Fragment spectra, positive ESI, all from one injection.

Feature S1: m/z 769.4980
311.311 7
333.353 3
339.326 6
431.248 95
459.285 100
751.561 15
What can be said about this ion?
Ion formula probably C40H75NaO10P+. This ion alone may not settle the call. Retention 41.5 min.

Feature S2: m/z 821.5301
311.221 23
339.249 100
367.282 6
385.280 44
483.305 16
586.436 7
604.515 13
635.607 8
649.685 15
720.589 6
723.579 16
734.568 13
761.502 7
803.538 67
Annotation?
Ion formula probably C46H78O10P+. A better scan would help confirm this. Some main peaks are unassigned, so the spectrum may be mixed. Retention 42.2 min.

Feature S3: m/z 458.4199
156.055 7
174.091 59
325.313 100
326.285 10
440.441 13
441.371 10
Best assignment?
The ion is C27H56NO4+. A better scan would help confirm this. Retention 41.6 min.

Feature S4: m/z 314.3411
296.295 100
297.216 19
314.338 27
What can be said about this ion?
Ion formula probably C20H44NO+. A better scan would help confirm this. Some main peaks are unassigned, so the spectrum may be mixed. Retention 42.0 min.

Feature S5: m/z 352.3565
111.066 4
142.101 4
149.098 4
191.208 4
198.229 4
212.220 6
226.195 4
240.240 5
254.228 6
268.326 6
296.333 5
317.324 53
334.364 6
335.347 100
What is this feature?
The ion is C23H46NO+. A better scan would help confirm this. Some main peaks are unassigned, so the spectrum may be mixed. Retention 41.8 min.

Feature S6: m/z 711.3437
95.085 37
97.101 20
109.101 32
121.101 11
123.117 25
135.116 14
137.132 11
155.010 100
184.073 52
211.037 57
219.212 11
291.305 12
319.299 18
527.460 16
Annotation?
Low-mass fragments fit 135.116 C10H15+, 123.117 C9H15+, 121.101 C9H13+, 109.101 C8H13+, 97.101 C7H13+, 95.085 C7H11+. Ranked ion formulas (unconfirmed): C36H52N2NaO11+ (85% of fragment height). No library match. Retention 42.1 min.

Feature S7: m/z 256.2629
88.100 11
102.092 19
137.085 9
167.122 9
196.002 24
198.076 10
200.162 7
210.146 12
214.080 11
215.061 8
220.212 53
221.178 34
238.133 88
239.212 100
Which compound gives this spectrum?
Ion formula probably C16H34NO+. Some main peaks are unassigned, so the spectrum may be mixed. Retention 41.9 min.

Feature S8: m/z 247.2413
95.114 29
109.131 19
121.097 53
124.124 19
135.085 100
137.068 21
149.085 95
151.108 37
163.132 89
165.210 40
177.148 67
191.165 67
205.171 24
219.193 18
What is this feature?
The ion is C18H31+. A better scan would help confirm this. Some main peaks are unassigned, so the spectrum may be mixed. Retention 41.6 min.

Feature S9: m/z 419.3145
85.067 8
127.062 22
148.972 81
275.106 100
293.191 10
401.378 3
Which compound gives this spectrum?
The ion is C26H43O4+. A better scan would help confirm this. Some main peaks are unassigned, so the spectrum may be mixed. Retention 41.9 min.

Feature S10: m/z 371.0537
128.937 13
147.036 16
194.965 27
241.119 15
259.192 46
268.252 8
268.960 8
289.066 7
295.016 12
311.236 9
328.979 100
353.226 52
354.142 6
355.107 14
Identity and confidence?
Reads as metal adduct ion. A better scan would help confirm this. Retention 41.5 min.

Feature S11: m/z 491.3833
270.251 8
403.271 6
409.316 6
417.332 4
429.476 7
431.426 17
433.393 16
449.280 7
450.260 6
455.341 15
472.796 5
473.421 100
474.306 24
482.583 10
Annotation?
Ion formula probably C29H51N2O4+. A better scan would help confirm this. Retention 41.7 min.

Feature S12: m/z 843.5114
339.335 4
407.266 13
459.275 39 C27H39O6+
505.283 100 C30H43NaO3P+
825.572 9
Which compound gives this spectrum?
Ion formula probably C46H77NaO10P+. Retention 41.6 min.

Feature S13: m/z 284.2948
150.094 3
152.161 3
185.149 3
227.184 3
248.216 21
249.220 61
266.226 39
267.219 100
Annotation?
Ion formula probably C18H38NO+. A better scan would help confirm this. Some main peaks are unassigned, so the spectrum may be mixed. Retention 41.4 min.

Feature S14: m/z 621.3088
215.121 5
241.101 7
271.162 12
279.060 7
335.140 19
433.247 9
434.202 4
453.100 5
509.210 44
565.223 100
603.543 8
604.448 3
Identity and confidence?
The ion is C33H51O7P2+. A better scan would help confirm this. Some main peaks are unassigned, so the spectrum may be mixed. Retention 42.2 min.

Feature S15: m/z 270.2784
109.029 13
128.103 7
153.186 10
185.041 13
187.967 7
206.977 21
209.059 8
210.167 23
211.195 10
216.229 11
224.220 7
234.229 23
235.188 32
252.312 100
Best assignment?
Ion formula probably C17H36NO+. Some main peaks are unassigned, so the spectrum may be mixed. Retention 41.8 min.

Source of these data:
Species: Homo sapiens
Instrument: LTQ Orbitrap Velos
Preparation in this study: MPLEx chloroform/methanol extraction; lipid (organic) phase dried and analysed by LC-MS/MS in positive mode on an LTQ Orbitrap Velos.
This injection: treatment: MERS-CoV delta4b mutant infection; material: Calu-3 2B4 cells; time: 3 hours; method: lipidomics, positive mode
Project: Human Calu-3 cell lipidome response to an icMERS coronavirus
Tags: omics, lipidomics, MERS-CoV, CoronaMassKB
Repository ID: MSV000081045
